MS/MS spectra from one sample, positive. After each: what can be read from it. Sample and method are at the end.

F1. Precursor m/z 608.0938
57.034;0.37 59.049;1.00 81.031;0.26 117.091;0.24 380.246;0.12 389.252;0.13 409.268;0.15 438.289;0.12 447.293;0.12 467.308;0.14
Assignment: Fragments with one fitting formula: 117.091 C6H13O2+, 59.049 C3H7O+, 57.034 C3H5O+. Eluted at 22.2 min.

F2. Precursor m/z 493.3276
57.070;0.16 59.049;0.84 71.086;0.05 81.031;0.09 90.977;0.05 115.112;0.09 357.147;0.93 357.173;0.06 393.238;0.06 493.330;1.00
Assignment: Fragments with one fitting formula: 115.112 C7H15O+, 71.086 C5H11+, 59.049 C3H7O+, 57.070 C4H9+. Eluted at 21.2 min.

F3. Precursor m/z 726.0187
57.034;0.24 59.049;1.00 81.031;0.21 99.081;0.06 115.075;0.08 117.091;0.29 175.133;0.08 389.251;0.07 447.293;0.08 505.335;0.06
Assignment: Fragments with one fitting formula: 117.091 C6H13O2+, 115.075 C6H11O2+, 99.081 C6H11O+, 59.049 C3H7O+, 57.034 C3H5O+. Eluted at 21.2 min.

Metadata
MS platform: Q Exactive HF
Sample metadata: extract: solid-phase extraction (HLB disk), acetonitrile/water 10:90; method: LC-HRMS Q Exactive HF, positive mode; setting: river, Luxembourg monitoring; material: river surface water
Study: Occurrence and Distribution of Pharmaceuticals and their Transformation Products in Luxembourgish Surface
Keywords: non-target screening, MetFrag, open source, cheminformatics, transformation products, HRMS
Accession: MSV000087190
